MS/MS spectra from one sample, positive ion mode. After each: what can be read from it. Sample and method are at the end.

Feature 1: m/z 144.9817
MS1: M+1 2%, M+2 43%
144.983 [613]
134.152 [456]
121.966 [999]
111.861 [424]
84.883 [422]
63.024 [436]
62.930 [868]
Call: Reads as inorganic or metal-containing ion. (p = 0.65). Retention time: 0.2 min. Collision energy 40.

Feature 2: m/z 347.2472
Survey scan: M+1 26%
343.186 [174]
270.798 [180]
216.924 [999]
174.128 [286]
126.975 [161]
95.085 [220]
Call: Tentative composition C24H31N2+. Another ion of the same compound would help confirm this. Some main peaks are unassigned, so the spectrum may be mixed. Retention time: 2.7 min. Collision energy 40.

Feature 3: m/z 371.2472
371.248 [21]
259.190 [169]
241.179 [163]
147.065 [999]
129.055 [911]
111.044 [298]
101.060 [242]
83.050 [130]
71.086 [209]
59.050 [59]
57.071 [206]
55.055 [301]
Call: No formula scored well. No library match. The spectrum may be mixed. Retention time: 2.8 min. Collision energy 40.

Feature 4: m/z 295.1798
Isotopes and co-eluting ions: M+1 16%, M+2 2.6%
234.808 [215]
177.790 [221]
174.128 [999] <C12H16N+>
157.082 [236]
82.009 [204]
Call: Tentative composition C19H23N2O+. (p = 0.67). Retention time: 3.0 min. Collision energy 40.
Chance of each structure for C19H22N2O [M+H]+: N-(1-benzylpiperidin-4-yl)benzamide, O=C(NC1CCN(Cc2ccccc2)CC1)c1ccccc1 12% | something else 88%

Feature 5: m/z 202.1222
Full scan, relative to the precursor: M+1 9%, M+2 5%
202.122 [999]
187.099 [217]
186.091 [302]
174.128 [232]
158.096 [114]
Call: Tentative composition C13H16NO+. The call may need more than this one scan. Retention time: 3.1 min. Collision energy 40.

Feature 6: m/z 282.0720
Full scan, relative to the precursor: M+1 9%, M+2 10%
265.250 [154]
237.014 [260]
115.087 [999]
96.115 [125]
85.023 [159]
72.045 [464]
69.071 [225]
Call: Losses from the precursor: C2H7N to 237.014. Candidate ion formulas, none certain: C12H16N3OS2+ (57% of fragment height); C11H12N3O6+ (70% of fragment height). Top candidate: [M+H]+ of C12H15N3OS2. Under C12H16N3OS2+: peaks explained: 115.087 C5H11N2O+, 72.045 C3H6NO+, 69.071 C5H9+. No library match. Retention time: 3.2 min. Collision energy 40.

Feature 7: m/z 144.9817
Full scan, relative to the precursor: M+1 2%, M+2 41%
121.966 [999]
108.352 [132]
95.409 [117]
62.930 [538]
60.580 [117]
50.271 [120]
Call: Reads as inorganic or metal-containing ion. (p = 0.80). Retention time: 4.5 min. Collision energy 40.

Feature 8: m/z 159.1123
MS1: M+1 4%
159.113 [291] <precursor>
100.974 [28]
100.076 [999] <C5H10NO+>
56.051 [33]
Call: Ion C7H15N2O2+, likely [M+H]+ of C7H14N2O2; structure open. (p = 0.76). Retention time: 4.6 min. Collision energy 40.

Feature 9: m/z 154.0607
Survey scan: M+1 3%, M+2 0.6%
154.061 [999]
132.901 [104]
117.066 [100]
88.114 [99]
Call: Tentative composition C6H8N3O2+. Retention time: 6.0 min. Collision energy 40.

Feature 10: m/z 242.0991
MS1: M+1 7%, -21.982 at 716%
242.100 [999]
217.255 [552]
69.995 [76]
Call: Composition C9H17NNaO5+; not identified further. Another ion of the same compound would help confirm this. Retention time: 6.0 min. Collision energy 40.

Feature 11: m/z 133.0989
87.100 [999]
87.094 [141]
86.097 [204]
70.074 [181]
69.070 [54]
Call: No formula scored well. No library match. The spectrum may be mixed. Retention time: 7.8 min. Collision energy 40.

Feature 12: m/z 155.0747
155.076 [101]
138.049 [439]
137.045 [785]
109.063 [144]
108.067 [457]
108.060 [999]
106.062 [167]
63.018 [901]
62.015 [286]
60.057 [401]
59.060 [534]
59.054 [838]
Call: Losses from the precursor: NH3 to 138.049. No formula scored well. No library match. The spectrum may be mixed. Retention time: 8.0 min. Collision energy 40.

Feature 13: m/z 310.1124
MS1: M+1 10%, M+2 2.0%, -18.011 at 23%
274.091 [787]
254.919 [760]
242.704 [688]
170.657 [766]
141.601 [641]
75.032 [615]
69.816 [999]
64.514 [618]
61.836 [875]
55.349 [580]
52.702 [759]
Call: Tentative composition C11H20NO9+. Some main peaks are unassigned, so the spectrum may be mixed. Retention time: 10.3 min. Collision energy 40.

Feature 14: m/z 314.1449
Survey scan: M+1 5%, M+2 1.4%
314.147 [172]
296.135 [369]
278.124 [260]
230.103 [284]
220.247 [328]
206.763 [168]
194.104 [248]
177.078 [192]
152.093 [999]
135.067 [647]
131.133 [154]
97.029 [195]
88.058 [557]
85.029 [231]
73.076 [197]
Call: Losses from the precursor: 2 H2O to 278.124, C6H10O5 to 152.093. No formula scored well. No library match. Retention time: 10.8 min. Collision energy 40.

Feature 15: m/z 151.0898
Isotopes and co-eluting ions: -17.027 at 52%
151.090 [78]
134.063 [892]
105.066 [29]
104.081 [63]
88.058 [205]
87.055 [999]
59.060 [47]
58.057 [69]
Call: Losses from the precursor: NH3 to 134.063. No formula scored well. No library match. Retention time: 11.2 min. Collision energy 40.

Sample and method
Instrument: Thermo Q Exactive Orbitrap
Run type: medium control
Material: DMEM with 10% fetal bovine serum
Sample metadata: chromatography: HILIC; SeQuant ZIC-pHILIC 5um polymer, 150x2.1mm; group: +DON
Project: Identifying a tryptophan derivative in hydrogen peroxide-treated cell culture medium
